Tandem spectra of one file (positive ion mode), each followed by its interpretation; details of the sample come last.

spec = Spectrum(id=1, selectedIonMz=442.3692, mz=[74.0972, 281.1897, 280.1823, 407.3305, 71.0863, 98.9847, 57.0707, 73.0292, 282.1928, 89.0604], ab=[100.0, 78.4, 28.6, 26.4, 25.2, 23.4, 23.0, 21.9, 19.0, 13.6], ann=["C4H12N+", "", "", "", "C5H11+", "", "C4H9+", "C3H5O2+", "", ""])
Result: Tentative composition C29H48NO2+. It comes off at 14.5 min.

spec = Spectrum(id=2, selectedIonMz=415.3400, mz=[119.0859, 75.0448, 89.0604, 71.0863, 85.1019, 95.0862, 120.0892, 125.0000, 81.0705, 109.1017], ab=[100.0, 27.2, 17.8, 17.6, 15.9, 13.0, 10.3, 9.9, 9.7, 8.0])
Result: Small ions: 119.0859 C9H11+, 109.1017 C8H13+, 95.0862 C7H11+, 89.0604 C4H9O2+, 85.1019 C6H13+, 81.0705 C6H9+, 75.0448 C3H7O2+, 71.0863 C5H11+. Often a marker: 89.0604 (polyethylene glycol unit); isomers are possible. It comes off at 14.9 min.

spec = Spectrum(id=3, selectedIonMz=609.4594, mz=[283.2631, 284.2664, 89.0603, 133.0861, 285.2689], ab=[100.0, 23.3, 11.4, 3.4, 2.7], ann=["C18H35O2+", "", "C4H9O2+", "", ""])
Result: [M+H]+ of C32H64O10; probably CCCCCCCCCCCCCCCC(=O)OCCOCCOCCOCCOCCOCCOCCOCCO or a near isomer. It comes off at 14.9 min.
Structure candidates for C32H64O10 [M+H]+, most likely first: CCCCCCCCCCCCCCCC(=O)OCCOCCOCCOCCOCCOCCOCCOCCO (0.73) | something else (0.27)

spec = Spectrum(id=4, selectedIonMz=468.3460, mz=[104.1075, 184.0734, 86.0971, 125.0001, 105.1108, 60.0816, 198.9648, 57.0706, 71.0862, 85.1020], ab=[100.0, 18.3, 13.4, 6.2, 5.2, 4.2, 3.3, 2.2, 2.2, 2.1], ann=["C5H14NO+", "C5H15NO4P+", "C5H12N+", "C2H6O4P+", "", "C3H10N+", "", "", "", ""])
Result: Likely the lipid LPC O-15:0 (C23H50NO6P, [M+H]+). It comes off at 15.1 min.

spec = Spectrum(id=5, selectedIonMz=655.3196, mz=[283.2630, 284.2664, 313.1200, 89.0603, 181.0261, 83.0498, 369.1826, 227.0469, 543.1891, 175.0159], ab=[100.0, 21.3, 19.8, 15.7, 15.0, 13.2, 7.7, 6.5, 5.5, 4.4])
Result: Small ions: 89.0603 C4H9O2+, 83.0498 C5H7O+. Often a marker: 89.0603 (polyethylene glycol unit); isomers are possible. Tentative formulas, best first: C40H48O6P+ (score 0.09, explains 79%). It comes off at 14.7 min.

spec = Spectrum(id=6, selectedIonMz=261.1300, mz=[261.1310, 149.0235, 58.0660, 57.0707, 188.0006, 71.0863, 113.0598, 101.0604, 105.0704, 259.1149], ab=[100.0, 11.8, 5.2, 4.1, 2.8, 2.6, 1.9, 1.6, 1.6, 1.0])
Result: Small ions: 105.0704 C8H9+, 71.0863 C5H11+, 58.0660 C3H8N+, 57.0707 C4H9+. It comes off at 14.7 min.

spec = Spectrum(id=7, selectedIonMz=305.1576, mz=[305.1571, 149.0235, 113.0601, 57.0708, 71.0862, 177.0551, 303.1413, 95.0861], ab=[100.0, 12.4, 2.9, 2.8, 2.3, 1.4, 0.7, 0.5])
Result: Tentative formulas, best first: C12H26NaO7+ (score 0.53, explains 89%). Top candidate: [M+Na]+ of C12H26O7. Under C12H26NaO7+: peaks explained: 113.0601 C6H9O2+, 95.0861 C7H11+, 71.0862 C5H11+, 57.0708 C4H9+. It comes off at 14.5 min.

spec = Spectrum(id=8, selectedIonMz=328.2336, mz=[98.9847, 89.0603, 69.0707, 71.0863, 57.0707, 85.1019, 74.0971, 133.0861, 171.0139, 83.0862], ab=[100.0, 51.4, 37.0, 28.3, 28.2, 23.5, 21.9, 17.7, 9.2, 9.1], ann=["", "C4H9O2+", "C5H9+", "C5H11+", "C4H9+", "C6H13+", "", "C6H13O3+", "", "C6H11+"])
Result: Tentative composition C14H34NO7+. The call may need more than this one scan. It comes off at 14.7 min.

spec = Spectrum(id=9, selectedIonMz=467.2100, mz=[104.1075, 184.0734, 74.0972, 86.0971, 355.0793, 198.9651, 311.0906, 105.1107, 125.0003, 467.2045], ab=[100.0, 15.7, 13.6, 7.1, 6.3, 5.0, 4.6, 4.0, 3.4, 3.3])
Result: Small ions: 104.1075 C5H14NO+, 86.0971 C5H12N+, 74.0972 C4H12N+. Often a marker: 104.1075 (choline); isomers are possible. It comes off at 15.2 min.

spec = Spectrum(id=10, selectedIonMz=499.3042, mz=[327.2892, 328.2928, 155.0101, 95.0861, 57.0708, 71.0863, 109.1017, 83.0862, 81.0705, 98.9847], ab=[100.0, 26.2, 23.8, 23.4, 17.7, 17.2, 16.2, 14.3, 14.0, 13.4], ann=["C20H39O3+", "", "C3H8O5P+", "C7H11+", "C4H9+", "C5H11+", "C8H13+", "C6H11+", "C6H9+", "H4O4P+"])
Result: Tentatively the lipid LPG 17:0 (C23H47O9P, [M+H]+). It comes off at 14.5 min.

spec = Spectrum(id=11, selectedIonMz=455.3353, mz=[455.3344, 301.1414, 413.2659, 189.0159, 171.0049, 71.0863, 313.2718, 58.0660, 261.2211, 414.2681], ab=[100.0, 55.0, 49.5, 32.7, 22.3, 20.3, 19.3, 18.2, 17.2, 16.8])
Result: Ion formula C24H48NaO6+; adduct and structure open. Another ion of the same compound would help confirm this. It comes off at 15.1 min.

spec = Spectrum(id=12, selectedIonMz=719.4934, mz=[719.4909, 89.0605, 81.0705, 87.0448, 429.2896, 594.3332, 290.1878, 282.9913, 113.0607, 139.1459], ab=[100.0, 2.1, 1.6, 1.3, 1.3, 1.3, 1.3, 1.1, 1.1, 1.1], ann=["C36H72NaO12+ (precursor)", "C4H9O2+", "C6H9+", "C4H7O2+", "", "", "C18H26O3+•", "C5H8NaO12+", "C6H9O2+", ""])
Result: [M+Na]+ of C36H72O12; a weak lead is CCCCCCCCCCCCCCCC(=O)OCCOCCOCCOCCOCCOCCOCCOCCOCCOCCO or something close to it. Another ion of the same compound would help confirm this. It comes off at 14.4 min.

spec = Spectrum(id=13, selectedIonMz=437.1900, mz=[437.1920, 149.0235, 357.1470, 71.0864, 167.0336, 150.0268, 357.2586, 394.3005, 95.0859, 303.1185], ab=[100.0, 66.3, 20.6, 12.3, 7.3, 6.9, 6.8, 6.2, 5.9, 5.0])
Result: Small ions: 95.0859 C7H11+, 71.0864 C5H11+. It comes off at 14.6 min.

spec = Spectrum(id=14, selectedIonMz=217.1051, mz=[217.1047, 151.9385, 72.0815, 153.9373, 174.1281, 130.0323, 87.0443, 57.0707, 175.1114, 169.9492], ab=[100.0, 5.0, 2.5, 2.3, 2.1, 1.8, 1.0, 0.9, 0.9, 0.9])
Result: Small ions: 72.0815 C4H10N+, 57.0707 C4H9+. It comes off at 14.5 min.

spec = Spectrum(id=15, selectedIonMz=433.3532, mz=[71.0863, 57.0708, 75.0448, 57.0344, 95.0861, 85.1018, 341.3055, 81.0706, 109.1017, 83.0862], ab=[100.0, 95.2, 86.6, 72.9, 67.1, 59.3, 46.8, 41.4, 39.0, 33.4], ann=["C5H11+", "C4H9+", "C3H7O2+", "C3H5O+", "C7H11+", "C6H13+", "C21H41O3+", "C6H9+", "C8H13+", "C6H11+"])
Result: [M+H]+ of C24H48O6; a weak lead is 3-(2,3-Dihydroxypropoxy)-2-hydroxypropyl stearate, CCCCCCCCCCCCCCCCCC(=O)OCC(O)COCC(O)CO or something close to it. Class: Glycerolipids. It comes off at 15.0 min.
Structure candidates for C24H48O6 [M+H]+, most likely first: 3-(2,3-Dihydroxypropoxy)-2-hydroxypropyl stearate, CCCCCCCCCCCCCCCCCC(=O)OCC(O)COCC(O)CO (0.57) | [2-(2,3-dihydroxypropoxy)-3-hydroxypropyl] octadecanoate, CCCCCCCCCCCCCCCCCC(=O)OCC(CO)OCC(O)CO (0.07) | CCCCCCCCCCCCCCCCCC(=O)OC(CO)COCC(O)CO (0.06) | CC(C)CCCCCCCCCCCCCCC(=O)OCC(O)COCC(O)CO (0.03) | something else (0.27)

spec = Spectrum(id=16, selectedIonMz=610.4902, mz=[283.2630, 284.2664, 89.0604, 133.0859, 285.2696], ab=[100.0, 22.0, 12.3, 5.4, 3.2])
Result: Small ions: 89.0604 C4H9O2+. Tentative formulas, best first: C32H68NO9+ (score 0.49, explains 74%). It comes off at 15.3 min.

spec = Spectrum(id=17, selectedIonMz=296.2953, mz=[57.0708, 69.0707, 83.0862, 71.0864, 97.1016, 81.0705, 256.2631, 95.0861, 58.0296, 114.0917], ab=[100.0, 94.5, 85.6, 83.0, 79.0, 68.2, 67.8, 67.7, 67.5, 53.9], ann=["C4H9+", "C5H9+", "C6H11+", "C5H11+", "C7H13+", "C6H9+", "", "C7H11+", "C2H4NO+", "C6H12NO+"])
Result: Tentatively the lipid FA 18:1 amide of methylamine (C19H37NO, [M+H]+). It comes off at 14.7 min.

spec = Spectrum(id=18, selectedIonMz=670.5121, mz=[283.2632, 284.2665, 89.0604, 133.0861, 285.2693], ab=[100.0, 23.0, 15.1, 5.3, 3.0], ann=["C18H35O2+", "", "C4H9O2+", "C6H13O3+", ""])
Result: [M+NH4]+ of C34H68O11; probably CCCCCCCCCCCCCCCC(=O)OCCOCCOCCOCCOCCOCCOCCOCCOCCO or a near isomer. It comes off at 14.7 min.
Structure candidates for C34H68O11 [M+NH4]+, most likely first: CCCCCCCCCCCCCCCC(=O)OCCOCCOCCOCCOCCOCCOCCOCCOCCO (0.71) | something else (0.29)

spec = Spectrum(id=19, selectedIonMz=654.5168, mz=[283.2631, 313.1199, 83.0498, 181.0262, 284.2663, 89.0604, 369.1829, 227.0479, 543.1906, 175.0159], ab=[100.0, 37.1, 23.5, 23.4, 21.6, 17.3, 14.6, 11.1, 10.3, 9.3], ann=["C18H35O2+", "", "C5H7O+", "", "", "", "", "", "", ""])
Result: Tentative composition C34H72NO10+. The call may need more than this one scan. It comes off at 15.1 min.
Structure candidates for C34H68O10 [M+NH4]+, most likely first: CCCCCCCCCCCCCCCCCCOCCOCCOCCOCCOCCOCCOCCOCC(=O)O (0.26) | something else (0.74)

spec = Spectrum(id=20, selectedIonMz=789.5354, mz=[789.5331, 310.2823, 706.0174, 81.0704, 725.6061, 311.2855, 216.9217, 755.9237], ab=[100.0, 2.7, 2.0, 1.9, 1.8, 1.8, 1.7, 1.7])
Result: Ion formula C40H78NaO13+; adduct and structure open. Another ion of the same compound would help confirm this. It comes off at 15.0 min.

spec = Spectrum(id=21, selectedIonMz=631.4407, mz=[631.4390, 375.2000, 89.0604], ab=[100.0, 2.0, 0.6], ann=["C32H64NaO10+ (precursor)", "C16H32NaO8+", "C4H9O2+"])
Result: [M+Na]+ of C32H64O10; a weak lead is CCCCCCCCCCCCCCCC(=O)OCCOCCOCCOCCOCCOCCOCCOCCO or something close to it. Another ion of the same compound would help confirm this. It comes off at 15.0 min.

spec = Spectrum(id=22, selectedIonMz=482.3618, mz=[104.1075, 184.0736, 86.0971, 125.0001, 482.3593, 72.0452, 57.0708, 71.0864, 115.0869, 60.0816], ab=[100.0, 97.0, 48.1, 21.4, 14.0, 11.7, 9.5, 9.2, 8.0, 7.8], ann=["C5H14NO+", "C5H15NO4P+", "C5H12N+", "C2H6O4P+", "C24H53NO6P+ (precursor)", "C3H6NO+", "C4H9+", "C5H11+", "", "C3H10N+"])
Result: C24H53NO6P+; most likely C24H52NO6P as [M+H]+. No structure assigned. It comes off at 15.2 min.

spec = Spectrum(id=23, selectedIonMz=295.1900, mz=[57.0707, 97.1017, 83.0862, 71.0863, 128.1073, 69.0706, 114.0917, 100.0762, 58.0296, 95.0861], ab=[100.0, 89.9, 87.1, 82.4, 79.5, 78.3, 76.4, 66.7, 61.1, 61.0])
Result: Small ions: 128.1073 C7H14NO+, 114.0917 C6H12NO+, 100.0762 C5H10NO+, 97.1017 C7H13+, 95.0861 C7H11+, 83.0862 C6H11+, 71.0863 C5H11+, 69.0706 C5H9+, 57.0707 C4H9+. It comes off at 14.5 min.

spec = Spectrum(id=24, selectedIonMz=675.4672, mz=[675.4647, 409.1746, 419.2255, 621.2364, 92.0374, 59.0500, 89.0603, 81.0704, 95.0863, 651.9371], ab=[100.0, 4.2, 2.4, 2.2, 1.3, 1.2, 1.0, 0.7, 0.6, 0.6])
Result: Ion formula C34H68NaO11+; adduct and structure open. Another ion of the same compound would help confirm this. It comes off at 14.8 min.

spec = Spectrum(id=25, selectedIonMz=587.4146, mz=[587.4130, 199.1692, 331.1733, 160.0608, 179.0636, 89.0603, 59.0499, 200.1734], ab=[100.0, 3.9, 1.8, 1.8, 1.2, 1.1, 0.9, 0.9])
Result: Small ions: 89.0603 C4H9O2+, 59.0499 C3H7O+. Often a marker: 89.0603 (polyethylene glycol unit); isomers are possible. It comes off at 15.2 min.

spec = Spectrum(id=26, selectedIonMz=382.3171, mz=[103.0758, 59.0500, 87.0447, 104.0791, 58.0661, 101.0965, 69.0706, 81.0704, 83.0859, 109.1018], ab=[100.0, 20.4, 12.9, 6.4, 5.9, 5.1, 4.4, 4.1, 4.0, 3.8], ann=["C5H11O2+", "C3H7O+", "C4H7O2+", "", "", "C6H13O+", "C5H9+", "C6H9+", "", ""])
Result: Tentative composition C19H44NO6+. It comes off at 15.3 min.
Structure candidates for C19H40O6 [M+NH4]+, most likely first: CCCCCCCCOCCOCCOCCOCCOCCOC (0.40) | something else (0.60)

spec = Spectrum(id=27, selectedIonMz=626.4860, mz=[283.2631, 284.2664, 89.0604, 133.0861], ab=[100.0, 20.6, 12.4, 4.9], ann=["C18H35O2+", "", "C4H9O2+", "C6H13O3+"])
Result: [M+NH4]+ of C32H64O10; probably CCCCCCCCCCCCCCCC(=O)OCCOCCOCCOCCOCCOCCOCCOCCO or a near isomer. Class: Fatty Acyls. It comes off at 14.9 min.
Structure candidates for C32H64O10 [M+NH4]+, most likely first: CCCCCCCCCCCCCCCC(=O)OCCOCCOCCOCCOCCOCCOCCOCCO (0.79) | something else (0.21)

spec = Spectrum(id=28, selectedIonMz=828.6066, mz=[309.2788, 89.0603, 310.2820, 133.0860, 87.0448, 69.0707, 83.0863, 81.0705, 92.0444], ab=[100.0, 32.0, 22.5, 8.4, 4.8, 4.3, 2.4, 2.2, 2.0], ann=["C20H37O2+", "C4H9O2+", "", "C6H13O3+", "C4H7O2+", "C5H9+", "", "", ""])
Result: [M+NH4]+ of C42H82O14; a weak lead is CCCCCCCCC=CCCCCCCCC(=O)OCCOCCOCCOCCOCCOCCOCCOCCOCCOCCOCCOCCO or something close to it. It comes off at 14.8 min.
Structure candidates for C42H82O14 [M+NH4]+, most likely first: CCCCCCCCC=CCCCCCCCC(=O)OCCOCCOCCOCCOCCOCCOCCOCCOCCOCCOCCOCCO (0.68) | something else (0.32)

spec = Spectrum(id=29, selectedIonMz=415.2100, mz=[119.0859, 89.0603, 125.0003, 133.0861, 85.1016, 74.0972, 120.0896, 71.0863, 135.0806, 104.0711], ab=[100.0, 25.2, 10.7, 10.2, 10.1, 9.3, 9.2, 8.0, 7.4, 7.3], ann=["C9H11+", "", "", "", "C6H13+", "", "", "C5H11+", "C9H11O+", ""])
Result: Tentative composition C22H32NaO6+. It comes off at 14.5 min.

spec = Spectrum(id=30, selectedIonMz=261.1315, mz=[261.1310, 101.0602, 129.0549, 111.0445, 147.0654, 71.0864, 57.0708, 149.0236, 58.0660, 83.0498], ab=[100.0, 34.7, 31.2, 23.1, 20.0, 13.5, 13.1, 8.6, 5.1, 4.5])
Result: Small ions: 83.0498 C5H7O+, 71.0864 C5H11+, 58.0660 C3H8N+. It comes off at 15.5 min.

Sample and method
Source: Theonella swinhoei
Mass spectrometer: Q Exactive
Strain: yellow chemotype
Material: whole sponge
Title: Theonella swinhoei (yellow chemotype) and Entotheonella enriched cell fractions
